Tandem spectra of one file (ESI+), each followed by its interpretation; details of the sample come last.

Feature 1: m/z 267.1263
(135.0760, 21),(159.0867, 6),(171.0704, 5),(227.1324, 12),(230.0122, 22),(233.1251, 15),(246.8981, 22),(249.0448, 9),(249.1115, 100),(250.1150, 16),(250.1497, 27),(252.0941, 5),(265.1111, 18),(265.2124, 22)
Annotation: Tentative composition C15H15N4O+. A better scan would help confirm this. tR 167 s.

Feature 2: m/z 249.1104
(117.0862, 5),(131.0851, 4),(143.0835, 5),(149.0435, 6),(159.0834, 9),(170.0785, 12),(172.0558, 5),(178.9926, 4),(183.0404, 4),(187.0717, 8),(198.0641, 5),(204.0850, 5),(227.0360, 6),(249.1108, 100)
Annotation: Tentative composition C14H17O4+. A better scan would help confirm this. tR 171 s.

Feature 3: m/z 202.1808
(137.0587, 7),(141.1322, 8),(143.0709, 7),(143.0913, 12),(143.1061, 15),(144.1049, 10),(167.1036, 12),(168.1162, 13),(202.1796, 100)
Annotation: Composition C11H24NO2+; not identified further. A better scan would help confirm this. tR 162 s.

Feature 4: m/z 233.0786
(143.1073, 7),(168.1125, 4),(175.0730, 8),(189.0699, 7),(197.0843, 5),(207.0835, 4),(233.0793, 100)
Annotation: Tentative composition C11H14NaO4+. This ion alone may not settle the call. tR 168 s.

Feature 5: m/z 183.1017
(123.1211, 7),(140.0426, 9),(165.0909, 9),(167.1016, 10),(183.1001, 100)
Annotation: Tentative composition C10H15O3+. tR 163 s.

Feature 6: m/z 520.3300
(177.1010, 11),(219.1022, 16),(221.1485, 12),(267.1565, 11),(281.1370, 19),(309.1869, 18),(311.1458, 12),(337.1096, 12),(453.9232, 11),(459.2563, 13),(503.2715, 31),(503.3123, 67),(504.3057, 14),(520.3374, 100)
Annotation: Tentative composition C22H50NO12+. A better scan would help confirm this. tR 167 s.

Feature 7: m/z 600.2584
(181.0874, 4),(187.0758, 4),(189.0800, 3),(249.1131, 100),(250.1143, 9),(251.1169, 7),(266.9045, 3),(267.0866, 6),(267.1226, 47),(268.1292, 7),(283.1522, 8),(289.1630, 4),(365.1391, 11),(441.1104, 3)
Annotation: Tentatively Lyoniresinol 9'-glucoside, COc1cc(C2c3c(cc(OC)c(O)c3OC)CC(CO)C2COC2OC(CO)C(O)C(O)C2O)cc(OC)c1O or a related isomer (C28H38O13, [M+NH4]+). Confidence 0.67. tR 162 s.
Possible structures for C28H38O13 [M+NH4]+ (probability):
  Lyoniresinol 9'-glucoside, COc1cc(C2c3c(cc(OC)c(O)c3OC)CC(CO)C2COC2OC(CO)C(O)C(O)C2O)cc(OC)c1O (0.67)
  Lyoniresinol 9-glucoside, COc1cc(C2c3c(cc(OC)c(O)c3OC)CC(COC3OC(CO)C(O)C(O)C3O)C2CO)cc(OC)c1O (0.06)
  not listed (0.27)
Assigned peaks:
  187.0758: C12H11O2+
  249.1131: C14H17O4+
  267.0866: C13H15O6+
  267.1226: C14H19O5+
  283.1522: C15H23O5+

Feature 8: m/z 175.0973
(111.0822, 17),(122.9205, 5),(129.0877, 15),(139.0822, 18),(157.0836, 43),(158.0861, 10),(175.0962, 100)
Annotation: Composition C8H15O4+; not identified further. A better scan would help confirm this. tR 159 s.

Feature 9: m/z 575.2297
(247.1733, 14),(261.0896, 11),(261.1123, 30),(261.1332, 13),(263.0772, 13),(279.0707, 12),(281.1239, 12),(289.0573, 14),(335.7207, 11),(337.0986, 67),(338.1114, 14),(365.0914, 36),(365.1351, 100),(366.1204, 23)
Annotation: Tentative composition C31H36NaO9+. A better scan would help confirm this. Confidence 0.67. tR 157 s.
Assigned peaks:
  263.0772: C10H15O8+
  281.1239: C11H21O8+
  289.0573: C11H13O9+

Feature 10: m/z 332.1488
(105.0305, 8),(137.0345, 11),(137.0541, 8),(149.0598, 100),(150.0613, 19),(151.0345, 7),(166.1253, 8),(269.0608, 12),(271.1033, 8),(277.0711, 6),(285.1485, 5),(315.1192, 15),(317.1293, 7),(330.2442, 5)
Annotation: Ion C18H22NO5+, likely [M+NH4]+ of C18H18O5; structure open. A better scan would help confirm this. Confidence 0.71. tR 155 s.
Possible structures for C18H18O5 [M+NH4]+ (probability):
  Diethylene glycol dibenzoate, O=C(OCCOCCOC(=O)c1ccccc1)c1ccccc1 (0.32)
  not listed (0.68)
Assigned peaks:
  149.0598: C9H9O2+ (loss of C9H13NO3)

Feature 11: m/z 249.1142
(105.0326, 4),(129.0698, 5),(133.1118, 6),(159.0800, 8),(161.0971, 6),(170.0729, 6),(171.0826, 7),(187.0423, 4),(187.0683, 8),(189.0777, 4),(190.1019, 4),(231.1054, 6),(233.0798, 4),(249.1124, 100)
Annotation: Tentative composition C14H17O4+. A better scan would help confirm this. tR 161 s.

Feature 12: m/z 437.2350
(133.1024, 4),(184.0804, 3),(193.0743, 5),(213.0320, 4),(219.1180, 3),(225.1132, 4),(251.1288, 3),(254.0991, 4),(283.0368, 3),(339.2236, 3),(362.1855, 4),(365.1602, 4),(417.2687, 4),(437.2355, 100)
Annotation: Tentative composition C18H38NaO10+. This ion alone may not settle the call. tR 156 s.

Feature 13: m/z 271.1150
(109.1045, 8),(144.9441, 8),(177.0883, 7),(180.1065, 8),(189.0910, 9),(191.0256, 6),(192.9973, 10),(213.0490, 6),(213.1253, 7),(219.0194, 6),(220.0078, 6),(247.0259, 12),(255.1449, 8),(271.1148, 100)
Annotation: Composition C11H20NaO6+; not identified further. This ion alone may not settle the call. tR 158 s.

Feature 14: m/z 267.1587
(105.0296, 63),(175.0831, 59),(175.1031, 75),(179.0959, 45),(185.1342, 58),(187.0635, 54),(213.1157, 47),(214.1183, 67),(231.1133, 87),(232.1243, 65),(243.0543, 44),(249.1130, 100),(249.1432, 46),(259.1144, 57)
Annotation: Composition C15H23O4+; not identified further. A better scan would help confirm this. Some main peaks are unassigned, so the spectrum may be mixed. tR 158 s.

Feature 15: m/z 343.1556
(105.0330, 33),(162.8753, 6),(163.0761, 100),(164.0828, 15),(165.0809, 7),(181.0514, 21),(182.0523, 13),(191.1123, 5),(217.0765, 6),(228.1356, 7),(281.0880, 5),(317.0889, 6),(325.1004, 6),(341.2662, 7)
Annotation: [M+H]+ of C20H22O5; best candidate, uncertain: Di(propylene glycol) dibenzoate, CC(COCC(C)OC(=O)c1ccccc1)OC(=O)c1ccccc1. A better scan would help confirm this. Confidence 0.50. tR 152 s.
Possible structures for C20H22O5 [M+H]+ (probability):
  Di(propylene glycol) dibenzoate, CC(COCC(C)OC(=O)c1ccccc1)OC(=O)c1ccccc1 (0.50)
  2-(2-benzoyloxypropoxy)propyl benzoate, CC(COC(=O)c1ccccc1)OCC(C)OC(=O)c1ccccc1 (0.06)
  3-(3-benzoyloxypropoxy)propyl benzoate, O=C(OCCCOCCCOC(=O)c1ccccc1)c1ccccc1 (0.04)
  not listed (0.40)
Assigned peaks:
  105.0330: C7H5O+
  163.0761: C10H11O2+ (loss of C10H12O3)
  181.0514: C9H9O4+ (loss of C11H14O)

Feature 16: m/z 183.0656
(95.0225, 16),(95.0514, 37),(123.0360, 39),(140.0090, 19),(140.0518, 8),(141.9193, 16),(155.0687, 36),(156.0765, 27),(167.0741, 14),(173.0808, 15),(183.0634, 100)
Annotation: Composition C9H11O4+; not identified further. A better scan would help confirm this. tR 159 s.

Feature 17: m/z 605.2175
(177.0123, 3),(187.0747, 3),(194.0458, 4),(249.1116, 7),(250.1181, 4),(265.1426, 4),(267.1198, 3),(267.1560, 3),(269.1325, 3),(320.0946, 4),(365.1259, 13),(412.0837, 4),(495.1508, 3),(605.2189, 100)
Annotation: Tentatively Lyoniresinol 9'-glucoside, COc1cc(C2c3c(cc(OC)c(O)c3OC)CC(CO)C2COC2OC(CO)C(O)C(O)C2O)cc(OC)c1O or a related isomer (C28H38O13, [M+Na]+). Confidence 0.61. tR 162 s.
Possible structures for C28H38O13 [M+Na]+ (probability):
  Lyoniresinol 9'-glucoside, COc1cc(C2c3c(cc(OC)c(O)c3OC)CC(CO)C2COC2OC(CO)C(O)C(O)C2O)cc(OC)c1O (0.61)
  Lyoniresinol 9-glucoside, COc1cc(C2c3c(cc(OC)c(O)c3OC)CC(COC3OC(CO)C(O)C(O)C3O)C2CO)cc(OC)c1O (0.07)
  not listed (0.32)
Assigned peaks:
  267.1560: C13H24NaO4+
  605.2189: precursor

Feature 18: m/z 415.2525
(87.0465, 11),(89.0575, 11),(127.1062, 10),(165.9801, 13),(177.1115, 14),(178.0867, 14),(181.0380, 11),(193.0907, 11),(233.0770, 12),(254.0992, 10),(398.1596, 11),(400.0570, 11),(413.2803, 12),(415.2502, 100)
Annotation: Composition C18H39O10+; not identified further. A better scan would help confirm this. tR 154 s.

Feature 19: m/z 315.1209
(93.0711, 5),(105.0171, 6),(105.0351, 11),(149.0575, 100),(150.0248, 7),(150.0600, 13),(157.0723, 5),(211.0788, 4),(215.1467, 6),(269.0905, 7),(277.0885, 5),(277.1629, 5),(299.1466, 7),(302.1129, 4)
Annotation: Tentative composition C18H19O5+. A better scan would help confirm this. Some main peaks are unassigned, so the spectrum may be mixed. tR 165 s.

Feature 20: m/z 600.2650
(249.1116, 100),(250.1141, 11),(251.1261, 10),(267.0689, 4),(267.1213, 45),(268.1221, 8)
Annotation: Tentatively Lyoniresinol 9'-glucoside, COc1cc(C2c3c(cc(OC)c(O)c3OC)CC(CO)C2COC2OC(CO)C(O)C(O)C2O)cc(OC)c1O or a related isomer (C28H38O13, [M+NH4]+). Confidence 0.55. tR 163 s.
Possible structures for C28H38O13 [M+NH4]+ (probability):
  Lyoniresinol 9'-glucoside, COc1cc(C2c3c(cc(OC)c(O)c3OC)CC(CO)C2COC2OC(CO)C(O)C(O)C2O)cc(OC)c1O (0.55)
  Lyoniresinol 9-glucoside, COc1cc(C2c3c(cc(OC)c(O)c3OC)CC(COC3OC(CO)C(O)C(O)C3O)C2CO)cc(OC)c1O (0.17)
  not listed (0.28)
Assigned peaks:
  249.1116: C14H17O4+
  251.1261: C14H19O4+
  267.0689: C9H15O9+
  267.1213: C14H19O5+

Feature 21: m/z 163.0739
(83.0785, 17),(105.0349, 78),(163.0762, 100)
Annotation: Composition C10H11O2+; not identified further. A better scan would help confirm this. Confidence 0.97. tR 159 s.
Possible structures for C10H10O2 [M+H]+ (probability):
  Benzoylacetone, CC(=O)CC(=O)c1ccccc1 (0.26)
  Allyl benzoate, C=CCOC(=O)c1ccccc1 (0.13)
  cyclopropyl benzoate, O=C(OC1CC1)c1ccccc1 (0.03)
  not listed (0.58)
Assigned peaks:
  105.0349: C7H5O+ (loss of C3H6O)
  163.0762: precursor

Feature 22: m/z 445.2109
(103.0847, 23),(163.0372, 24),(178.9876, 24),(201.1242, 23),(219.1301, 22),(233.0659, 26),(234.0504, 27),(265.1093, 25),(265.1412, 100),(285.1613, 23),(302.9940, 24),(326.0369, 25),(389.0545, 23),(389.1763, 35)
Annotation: Tentative composition C21H33O10+. A better scan would help confirm this. Some main peaks are unassigned, so the spectrum may be mixed. tR 152 s.

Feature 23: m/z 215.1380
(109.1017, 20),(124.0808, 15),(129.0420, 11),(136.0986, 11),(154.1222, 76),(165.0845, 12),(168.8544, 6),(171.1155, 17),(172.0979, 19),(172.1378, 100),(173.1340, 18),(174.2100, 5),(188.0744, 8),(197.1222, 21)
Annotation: Composition C10H19N2O3+; not identified further. A better scan would help confirm this. tR 155 s.

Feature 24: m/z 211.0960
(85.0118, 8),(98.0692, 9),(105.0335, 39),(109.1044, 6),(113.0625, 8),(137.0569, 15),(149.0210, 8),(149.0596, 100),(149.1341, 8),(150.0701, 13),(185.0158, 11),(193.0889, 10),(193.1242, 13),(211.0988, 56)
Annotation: Likely 2-(2-Hydroxyethoxy)ethyl benzoate, O=C(OCCOCCO)c1ccccc1 (C11H14O4, [M+H]+). A better scan would help confirm this. Confidence 0.76. tR 170 s.
Possible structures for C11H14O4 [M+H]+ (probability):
  2-(2-Hydroxyethoxy)ethyl benzoate, O=C(OCCOCCO)c1ccccc1 (0.76)
  not listed (0.24)
Assigned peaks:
  105.0335: C7H5O+ benzoyl
  149.0596: C9H9O2+ (*CCOC(=O)c1ccccc1)
  211.0988: precursor

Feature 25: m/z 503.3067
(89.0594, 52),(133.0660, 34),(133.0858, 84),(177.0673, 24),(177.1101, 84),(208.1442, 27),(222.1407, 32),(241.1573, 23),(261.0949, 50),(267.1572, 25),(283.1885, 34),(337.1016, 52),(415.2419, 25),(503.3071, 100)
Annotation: Likely undecaethylene glycol, OCCOCCOCCOCCOCCOCCOCCOCCOCCOCCOCCO (C22H46O12, [M+H]+). tR 167 s.

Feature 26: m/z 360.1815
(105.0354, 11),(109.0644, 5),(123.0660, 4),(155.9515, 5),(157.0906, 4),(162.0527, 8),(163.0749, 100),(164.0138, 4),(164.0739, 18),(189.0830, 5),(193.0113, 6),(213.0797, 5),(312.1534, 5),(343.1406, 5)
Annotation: [M+NH4]+ of C20H22O5; best candidate, uncertain: Di(propylene glycol) dibenzoate, CC(COCC(C)OC(=O)c1ccccc1)OC(=O)c1ccccc1. Likely class: Benzene and substituted derivatives. Confidence 0.57. tR 171 s.
Possible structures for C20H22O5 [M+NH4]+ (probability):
  Di(propylene glycol) dibenzoate, CC(COCC(C)OC(=O)c1ccccc1)OC(=O)c1ccccc1 (0.57)
  2-(2-benzoyloxypropoxy)propyl benzoate, CC(COC(=O)c1ccccc1)OCC(C)OC(=O)c1ccccc1 (0.12)
  2-(1-benzoyloxypropan-2-yloxy)propyl benzoate, CC(COC(=O)c1ccccc1)OC(C)COC(=O)c1ccccc1 (0.06)
  3-(3-benzoyloxypropoxy)propyl benzoate, O=C(OCCCOCCCOC(=O)c1ccccc1)c1ccccc1 (0.04)
  not listed (0.21)
Assigned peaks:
  109.0644: C7H9O+
  123.0660: C4H11O4+
  163.0749: C10H11O2+ (loss of C10H15NO3)
  193.0113: C9H5O5+ (loss of C11H21N)

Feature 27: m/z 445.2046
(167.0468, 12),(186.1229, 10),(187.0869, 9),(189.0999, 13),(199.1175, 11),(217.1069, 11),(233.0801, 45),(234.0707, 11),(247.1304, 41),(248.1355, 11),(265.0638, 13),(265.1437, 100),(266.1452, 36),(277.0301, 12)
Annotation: Ion C21H33O10+, likely [M+H]+ of C21H32O10; structure open. Confidence 0.80. tR 149 s.
Possible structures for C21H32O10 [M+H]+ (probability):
  dihydrophaseic acid 4-O-glucoside, CC(C=CC1(O)C2(C)COC1(C)CC(OC1OC(CO)C(O)C(O)C1O)C2)=CC(=O)O (0.21)
  not listed (0.79)
Assigned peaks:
  217.1069: C10H17O5+
  233.0801: C13H13O4+
  247.1304: C15H19O3+ (loss of C6H14O7)
  265.1437: C15H21O4+ (loss of C6H12O6)

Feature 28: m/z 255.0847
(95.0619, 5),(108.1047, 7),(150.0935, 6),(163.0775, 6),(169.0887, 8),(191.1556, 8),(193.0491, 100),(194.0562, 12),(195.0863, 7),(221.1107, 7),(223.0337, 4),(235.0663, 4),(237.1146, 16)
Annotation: Ion C12H15O6+, likely [M+H]+ of C12H14O6; structure open. A better scan would help confirm this. Confidence 0.85. tR 170 s.
Possible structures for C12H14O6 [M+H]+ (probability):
  Bis(2-Hydroxyethyl) terephthalate, O=C(OCCO)c1ccc(C(=O)OCCO)cc1 (0.13)
  4-[2-(2-hydroxyethoxy)ethoxycarbonyl]benzoic acid, O=C(O)c1ccc(C(=O)OCCOCCO)cc1 (0.05)
  bis(2-hydroxyethyl) benzene-1,2-dicarboxylate, O=C(OCCO)c1ccccc1C(=O)OCCO (0.04)
  bis(1-hydroxyethyl) benzene-1,2-dicarboxylate, CC(O)OC(=O)c1ccccc1C(=O)OC(C)O (0.03)
  not listed (0.75)
Assigned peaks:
  193.0491: C10H9O4+ (loss of C2H6O2)

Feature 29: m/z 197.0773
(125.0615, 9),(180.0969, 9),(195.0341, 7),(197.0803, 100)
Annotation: Tentative composition C8H14NaO4+. This ion alone may not settle the call. tR 158 s.

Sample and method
Sample origin: Homo sapiens
Acquired on: maXis
Method: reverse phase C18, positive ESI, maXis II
Extract: 80% methanol
Material: skin swab
Clinical group: deceased
Treatment: decomposition of donor body outdoors
Data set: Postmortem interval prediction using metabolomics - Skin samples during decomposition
